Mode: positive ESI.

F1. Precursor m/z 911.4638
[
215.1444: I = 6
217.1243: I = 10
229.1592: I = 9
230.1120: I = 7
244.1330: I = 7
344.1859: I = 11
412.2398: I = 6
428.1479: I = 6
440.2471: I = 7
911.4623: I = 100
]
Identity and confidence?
Tentatively CCC(C)C(NC(=O)C1CCCN1C(=O)CNC(=O)C1CCCN1C(=O)C(Cc1ccccc1)NC(=O)C1CCCN1C(=O)C(Cc1ccc(O)cc1)NC(=O)C(N)C(C)C)C(=O)O or a related isomer (C46H64N8O10, [M+Na]+). Class: Carboxylic acids and derivatives. Another ion of the same compound would help confirm this. Retention 4.0 min.
Assigned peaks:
215.1444 C15H19O+
217.1243 C14H17O2+
229.1592 C16H21O+
911.4623 C46H64N8NaO10+ (precursor)

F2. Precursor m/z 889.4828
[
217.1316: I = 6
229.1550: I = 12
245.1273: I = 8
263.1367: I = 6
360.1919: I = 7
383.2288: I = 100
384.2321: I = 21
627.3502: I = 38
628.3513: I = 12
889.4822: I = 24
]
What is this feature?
Tentatively CCC(C)C(NC(=O)C1CCCN1C(=O)CNC(=O)C1CCCN1C(=O)C(Cc1ccccc1)NC(=O)C1CCCN1C(=O)C(Cc1ccc(O)cc1)NC(=O)C(N)C(C)C)C(=O)O or a related isomer (C46H64N8O10, [M+H]+). Class: Carboxylic acids and derivatives. Retention 4.0 min.
Assigned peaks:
229.1550 C11H21N2O3+
889.4822 C46H65N8O10+ (precursor)
Candidates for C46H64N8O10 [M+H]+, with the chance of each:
CCC(C)C(NC(=O)C1CCCN1C(=O)CNC(=O)C1CCCN1C(=O)C(Cc1ccccc1)NC(=O)C1CCCN1C(=O)C(Cc1ccc(O)cc1)NC(=O)C(N)C(C)C)C(=O)O (0.38)
other (0.62)

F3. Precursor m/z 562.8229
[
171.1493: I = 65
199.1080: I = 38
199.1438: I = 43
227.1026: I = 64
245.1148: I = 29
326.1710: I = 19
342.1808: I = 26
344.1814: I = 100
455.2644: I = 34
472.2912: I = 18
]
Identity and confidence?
Unknown. Retention 4.0 min.

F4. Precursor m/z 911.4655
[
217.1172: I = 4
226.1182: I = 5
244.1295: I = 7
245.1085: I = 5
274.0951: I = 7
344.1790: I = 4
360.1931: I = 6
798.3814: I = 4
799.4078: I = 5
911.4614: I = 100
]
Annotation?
Tentatively CCC(C)C(NC(=O)C1CCCN1C(=O)CNC(=O)C1CCCN1C(=O)C(Cc1ccccc1)NC(=O)C1CCCN1C(=O)C(Cc1ccc(O)cc1)NC(=O)C(N)C(C)C)C(=O)O or a related isomer (C46H64N8O10, [M+Na]+). Class: Carboxylic acids and derivatives. Another ion of the same compound would help confirm this. Retention 4.0 min.

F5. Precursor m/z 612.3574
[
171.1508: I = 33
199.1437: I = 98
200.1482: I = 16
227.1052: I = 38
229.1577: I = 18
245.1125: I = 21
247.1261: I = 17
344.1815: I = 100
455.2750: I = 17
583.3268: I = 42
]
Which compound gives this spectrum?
No confident match or formula. Retention 4.2 min.

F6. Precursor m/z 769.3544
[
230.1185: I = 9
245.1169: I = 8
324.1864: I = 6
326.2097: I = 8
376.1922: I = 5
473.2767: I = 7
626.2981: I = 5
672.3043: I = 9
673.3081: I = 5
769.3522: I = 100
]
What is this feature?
Ion C39H50N6NaO9+, likely [M+Na]+ of C39H50N6O9; structure open. Class: Polypeptides. Another ion of the same compound would help confirm this. Retention 4.2 min.
Assigned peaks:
230.1185 C14H16NO2+
769.3522 C39H50N6NaO9+ (precursor)

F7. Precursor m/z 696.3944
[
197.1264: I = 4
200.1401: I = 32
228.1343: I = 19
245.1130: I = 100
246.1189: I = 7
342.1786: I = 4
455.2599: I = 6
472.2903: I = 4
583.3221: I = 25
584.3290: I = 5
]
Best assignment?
No confident match or formula. Retention 4.3 min.

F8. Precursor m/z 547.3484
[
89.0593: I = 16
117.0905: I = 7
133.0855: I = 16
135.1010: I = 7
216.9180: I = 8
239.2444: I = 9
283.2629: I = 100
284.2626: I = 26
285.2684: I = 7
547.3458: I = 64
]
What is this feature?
Small ions: 135.1010 C6H15O3+, 89.0593 C4H9O2+. Commonly read as 89.0593 (polyethylene glycol unit), though other structures fit. Retention 8.2 min.

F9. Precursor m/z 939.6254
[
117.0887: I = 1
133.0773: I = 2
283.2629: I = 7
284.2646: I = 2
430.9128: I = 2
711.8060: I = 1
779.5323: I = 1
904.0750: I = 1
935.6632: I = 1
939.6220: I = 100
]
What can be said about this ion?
Ion C50H93NaO12P+, likely [M+Na]+ of C50H93O12P; structure open. Another ion of the same compound would help confirm this. Retention 8.3 min.
Assigned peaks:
283.2629 C18H35O2+
939.6220 C50H93NaO12P+ (precursor)

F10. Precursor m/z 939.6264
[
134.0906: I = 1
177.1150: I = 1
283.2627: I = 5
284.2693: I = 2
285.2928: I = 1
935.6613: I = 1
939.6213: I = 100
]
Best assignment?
Ion C50H93NaO12P+, likely [M+Na]+ of C50H93O12P; structure open. Another ion of the same compound would help confirm this. Retention 8.3 min.
Assigned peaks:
283.2627 C18H35O2+
939.6213 C50H93NaO12P+ (precursor)

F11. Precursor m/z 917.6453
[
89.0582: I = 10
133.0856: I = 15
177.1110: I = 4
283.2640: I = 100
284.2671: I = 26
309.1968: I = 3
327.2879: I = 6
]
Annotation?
Ion formula probably C46H93O17+. Another ion of the same compound would help confirm this. Retention 8.3 min.
Assigned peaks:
89.0582 C4H9O2+
133.0856 C6H13O3+
283.2640 C18H35O2+
327.2879 C20H39O3+

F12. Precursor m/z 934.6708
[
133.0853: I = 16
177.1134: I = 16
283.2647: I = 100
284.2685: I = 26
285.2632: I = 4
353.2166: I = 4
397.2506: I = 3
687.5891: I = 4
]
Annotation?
[M+NH4]+ of C46H92O17; probably CCCCCCCCCCCCCCCC(=O)OCCOCCOCCOCCOCCOCCOCCOCCOCCOCCOCCOCCOCCOCCOCCO or a near isomer. Retention 8.3 min.
Assigned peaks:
133.0853 C6H13O3+
177.1134 C8H17O4+
283.2647 C18H35O2+
353.2166 C16H33O8+
Candidates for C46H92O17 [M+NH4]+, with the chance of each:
CCCCCCCCCCCCCCCC(=O)OCCOCCOCCOCCOCCOCCOCCOCCOCCOCCOCCOCCOCCOCCOCCO (0.72)
other (0.28)

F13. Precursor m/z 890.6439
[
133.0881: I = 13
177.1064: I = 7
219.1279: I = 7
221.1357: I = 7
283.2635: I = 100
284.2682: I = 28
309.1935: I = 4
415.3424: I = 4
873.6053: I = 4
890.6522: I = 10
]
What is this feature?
Tentatively CCCCCCCCCCCCCCCC(=O)OCCOCCOCCOCCOCCOCCOCCOCCOCCOCCOCCOCCOCCOCCO or a related isomer (C44H88O16, [M+NH4]+). Retention 8.4 min.
Assigned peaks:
221.1357 C10H21O5+
283.2635 C18H35O2+
415.3424 C24H47O5+
Candidates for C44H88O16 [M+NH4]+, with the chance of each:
CCCCCCCCCCCCCCCC(=O)OCCOCCOCCOCCOCCOCCOCCOCCOCCOCCOCCOCCOCCOCCO (0.65)
other (0.35)

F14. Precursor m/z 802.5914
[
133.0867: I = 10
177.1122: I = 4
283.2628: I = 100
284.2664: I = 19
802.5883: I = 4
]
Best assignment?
[M+NH4]+ of C40H80O14; probably CCCCCCCCCCCCCCCC(=O)OCCOCCOCCOCCOCCOCCOCCOCCOCCOCCOCCOCCO or a near isomer. Class: Fatty Acyls. Retention 8.4 min.
Assigned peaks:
133.0867 C6H13O3+
177.1122 C8H17O4+
283.2628 C18H35O2+
802.5883 C40H84NO14+ (precursor)
Candidates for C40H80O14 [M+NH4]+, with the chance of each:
CCCCCCCCCCCCCCCC(=O)OCCOCCOCCOCCOCCOCCOCCOCCOCCOCCOCCOCCO (0.72)
other (0.28)

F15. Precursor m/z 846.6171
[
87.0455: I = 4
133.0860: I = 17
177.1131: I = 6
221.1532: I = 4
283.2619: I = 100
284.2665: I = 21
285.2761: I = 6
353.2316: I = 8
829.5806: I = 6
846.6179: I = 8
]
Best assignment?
[M+NH4]+ of C42H84O15; probably CCCCCCCCCCCCCCCC(=O)OCCOCCOCCOCCOCCOCCOCCOCCOCCOCCOCCOCCOCCO or a near isomer. Retention 8.4 min.
Assigned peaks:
87.0455 C4H7O2+
133.0860 C6H13O3+
177.1131 C8H17O4+
221.1532 C14H21O2+
283.2619 C18H35O2+
285.2761 C18H37O2+
353.2316 C20H33O5+
829.5806 C42H85O15+ (loss of NH3)
846.6179 C42H88NO15+ (precursor)
Candidates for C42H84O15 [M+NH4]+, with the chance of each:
CCCCCCCCCCCCCCCC(=O)OCCOCCOCCOCCOCCOCCOCCOCCOCCOCCOCCOCCOCCO (0.72)
other (0.28)

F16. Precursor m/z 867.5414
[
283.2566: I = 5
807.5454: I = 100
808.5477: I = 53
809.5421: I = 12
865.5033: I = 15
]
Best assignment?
Ion formula probably C42H84KO15+. Another ion of the same compound would help confirm this. Retention 8.4 min.

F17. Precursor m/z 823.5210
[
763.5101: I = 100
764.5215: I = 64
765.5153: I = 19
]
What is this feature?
The ion is C40H80KO14+. Another ion of the same compound would help confirm this. Retention 8.4 min.

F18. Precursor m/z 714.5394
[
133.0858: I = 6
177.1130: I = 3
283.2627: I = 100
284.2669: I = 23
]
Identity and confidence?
[M+NH4]+ of C36H72O12; probably CCCCCCCCCCCCCCCC(=O)OCCOCCOCCOCCOCCOCCOCCOCCOCCOCCO or a near isomer. Class: Fatty Acyls. Retention 8.5 min.
Assigned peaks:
133.0858 C6H13O3+
283.2627 C18H35O2+
Candidates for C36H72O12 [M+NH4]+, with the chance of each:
CCCCCCCCCCCCCCCC(=O)OCCOCCOCCOCCOCCOCCOCCOCCOCCOCCO (0.74)
other (0.26)

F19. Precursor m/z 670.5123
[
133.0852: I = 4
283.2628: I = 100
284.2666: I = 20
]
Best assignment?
[M+NH4]+ of C34H68O11; probably CCCCCCCCCCCCCCCC(=O)OCCOCCOCCOCCOCCOCCOCCOCCOCCO or a near isomer. Class: Fatty Acyls. Retention 8.5 min.
Assigned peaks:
283.2628 C18H35O2+
Candidates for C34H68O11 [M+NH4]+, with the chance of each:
CCCCCCCCCCCCCCCC(=O)OCCOCCOCCOCCOCCOCCOCCOCCOCCO (0.71)
other (0.29)

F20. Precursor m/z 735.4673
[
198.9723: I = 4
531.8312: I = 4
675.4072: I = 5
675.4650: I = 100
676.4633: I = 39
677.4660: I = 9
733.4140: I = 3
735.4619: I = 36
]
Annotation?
Ion formula probably C36H72KO12+. Another ion of the same compound would help confirm this. Retention 8.5 min.

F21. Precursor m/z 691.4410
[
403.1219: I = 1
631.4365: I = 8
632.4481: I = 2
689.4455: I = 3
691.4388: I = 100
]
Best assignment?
The ion is C34H68KO11+. Another ion of the same compound would help confirm this. Retention 8.5 min.

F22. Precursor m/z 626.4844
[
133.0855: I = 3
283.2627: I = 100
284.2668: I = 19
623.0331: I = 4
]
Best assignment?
Tentatively CCCCCCCCCCCCCCCC(=O)OCCOCCOCCOCCOCCOCCOCCOCCO or a related isomer (C32H64O10, [M+NH4]+). Class: Fatty Acyls. Retention 8.6 min.
Assigned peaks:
283.2627 C18H35O2+
Candidates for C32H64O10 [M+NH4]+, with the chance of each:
CCCCCCCCCCCCCCCC(=O)OCCOCCOCCOCCOCCOCCOCCOCCO (0.69)
other (0.31)

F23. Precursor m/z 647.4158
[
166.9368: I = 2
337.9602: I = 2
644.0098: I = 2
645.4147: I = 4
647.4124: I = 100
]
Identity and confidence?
Ion formula probably C32H64KO10+. Another ion of the same compound would help confirm this. Retention 8.6 min.

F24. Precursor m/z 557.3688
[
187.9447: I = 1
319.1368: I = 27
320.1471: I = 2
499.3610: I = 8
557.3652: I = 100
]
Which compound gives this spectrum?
[M+Na]+ of C28H54O9; probably CCCCCCCCCCCCCCCC(=O)OCCOCCOCCOCCOCCOCC(=O)O or a near isomer. Retention 8.6 min.
Candidates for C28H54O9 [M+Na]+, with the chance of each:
CCCCCCCCCCCCCCCC(=O)OCCOCCOCCOCCOCCOCC(=O)O (0.74)
other (0.26)

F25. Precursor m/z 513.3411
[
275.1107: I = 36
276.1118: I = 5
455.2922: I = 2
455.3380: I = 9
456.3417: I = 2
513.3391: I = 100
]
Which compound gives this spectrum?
[M+Na]+ of C26H50O8; probably CCCCCCCCCCCCCCCC(=O)OCCOCCOCCOCCOCC(=O)O or a near isomer. Class: Carboxylic acids and derivatives. Retention 8.6 min.
Candidates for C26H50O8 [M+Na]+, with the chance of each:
CCCCCCCCCCCCCCCC(=O)OCCOCCOCCOCCOCC(=O)O (0.77)
other (0.23)

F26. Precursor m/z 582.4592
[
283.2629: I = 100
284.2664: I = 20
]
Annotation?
[M+NH4]+ of C30H60O9; probably CCCCCCCCCCCCCCCC(=O)OCCOCCOCCOCCOCCOCCOCCO or a near isomer. Class: Fatty Acyls. Retention 8.6 min.
Assigned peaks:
283.2629 C18H35O2+
Candidates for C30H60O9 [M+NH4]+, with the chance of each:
CCCCCCCCCCCCCCCC(=O)OCCOCCOCCOCCOCCOCCOCCO (0.75)
other (0.25)

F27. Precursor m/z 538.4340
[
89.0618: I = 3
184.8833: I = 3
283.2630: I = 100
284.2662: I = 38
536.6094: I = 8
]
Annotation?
Tentatively CCCCCCCCCCCCCCCC(=O)OCCOCCOCCOCCOCCOCCO or a related isomer (C28H56O8, [M+NH4]+). This scan alone may not settle the call. Retention 8.7 min.
Assigned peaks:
283.2630 C18H35O2+
Candidates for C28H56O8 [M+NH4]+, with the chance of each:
CCCCCCCCCCCCCCCC(=O)OCCOCCOCCOCCOCCOCCO (0.67)
other (0.33)

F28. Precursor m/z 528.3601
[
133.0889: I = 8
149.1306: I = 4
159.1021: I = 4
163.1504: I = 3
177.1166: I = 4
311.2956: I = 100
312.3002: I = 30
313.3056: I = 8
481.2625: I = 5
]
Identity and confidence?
Ion formula probably C25H54NO8S+. Retention 9.0 min.
Assigned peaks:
149.1306 C11H17+
311.2956 C20H39O2+
Candidates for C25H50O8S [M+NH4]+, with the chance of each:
CCCCCCCCCCCCCCCCCC(=O)OCCOCC(O)COCCS(=O)(=O)O (in silico) (0.15)
other (0.85)

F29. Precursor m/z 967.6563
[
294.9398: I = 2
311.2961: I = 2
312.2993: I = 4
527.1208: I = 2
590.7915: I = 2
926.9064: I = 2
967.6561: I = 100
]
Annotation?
Ion C48H96NaO17+, likely [M+Na]+ of C48H96O17; structure open. Another ion of the same compound would help confirm this. Retention 9.0 min.
Assigned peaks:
311.2961 C20H39O2+
967.6561 C48H96NaO17+ (precursor)

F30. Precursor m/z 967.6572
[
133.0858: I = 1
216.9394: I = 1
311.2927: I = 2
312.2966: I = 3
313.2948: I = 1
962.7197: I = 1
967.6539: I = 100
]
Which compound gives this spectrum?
Ion formula probably C48H96NaO17+. Another ion of the same compound would help confirm this. Retention 9.0 min.

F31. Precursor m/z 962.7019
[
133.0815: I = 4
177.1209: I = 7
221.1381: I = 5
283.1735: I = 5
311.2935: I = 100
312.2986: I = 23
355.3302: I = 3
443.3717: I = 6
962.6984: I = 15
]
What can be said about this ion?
Ion C48H100NO17+, likely [M+NH4]+ of C48H96O17; structure open. Retention 9.0 min.
Assigned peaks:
221.1381 C10H21O5+
283.1735 C12H27O7+
311.2935 C20H39O2+
962.6984 C48H100NO17+ (precursor)
Candidates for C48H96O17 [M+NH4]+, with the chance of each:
CCCCCCCCCCCCCCCCCC(=O)OCCOCCOCCOCCOCCOCCOCCOCCOCCOCCOCCOCCOCCOCCOCCO (in silico) (0.16)
other (0.84)

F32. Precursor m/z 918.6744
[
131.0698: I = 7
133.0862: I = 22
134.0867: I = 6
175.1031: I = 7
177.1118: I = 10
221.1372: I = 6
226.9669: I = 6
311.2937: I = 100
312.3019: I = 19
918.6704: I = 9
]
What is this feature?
Tentatively CCCCCCCCCCCCCCCCCC(=O)OCCOCCOCCOCCOCCOCCOCCOCCOCCOCCOCCOCCOCCOCCO or a related isomer (C46H92O16, [M+NH4]+). Retention 9.1 min.
Assigned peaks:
131.0698 C6H11O3+
133.0862 C6H13O3+
177.1118 C8H17O4+
221.1372 C10H21O5+
226.9669 C4H3O11+
311.2937 C20H39O2+
918.6704 C46H96NO16+ (precursor)
Candidates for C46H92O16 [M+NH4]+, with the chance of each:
CCCCCCCCCCCCCCCCCC(=O)OCCOCCOCCOCCOCCOCCOCCOCCOCCOCCOCCOCCOCCOCCO (0.54)
other (0.46)

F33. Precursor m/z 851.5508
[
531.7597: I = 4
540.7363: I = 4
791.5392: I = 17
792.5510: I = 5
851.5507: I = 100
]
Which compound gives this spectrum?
The ion is C42H84KO14+. Another ion of the same compound would help confirm this. Retention 9.2 min.

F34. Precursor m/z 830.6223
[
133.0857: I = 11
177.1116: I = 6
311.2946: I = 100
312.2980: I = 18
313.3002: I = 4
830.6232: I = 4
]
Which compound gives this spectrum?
[M+NH4]+ of C42H84O14; probably CCCCCCCCCCCCCCCCCC(=O)OCCOCCOCCOCCOCCOCCOCCOCCOCCOCCOCCOCCO or a near isomer. Class: Fatty Acyls. Retention 9.2 min.
Assigned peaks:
133.0857 C6H13O3+
177.1116 C8H17O4+
311.2946 C20H39O2+
830.6232 C42H88NO14+ (precursor)
Candidates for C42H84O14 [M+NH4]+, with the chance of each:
CCCCCCCCCCCCCCCCCC(=O)OCCOCCOCCOCCOCCOCCOCCOCCOCCOCCOCCOCCO (0.72)
other (0.28)

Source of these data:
Instrument: maXis
Time: 0 h
Treatment: Cholic acid
Setting: bioreactor
Project: Bile Acid Bioreactor Samples
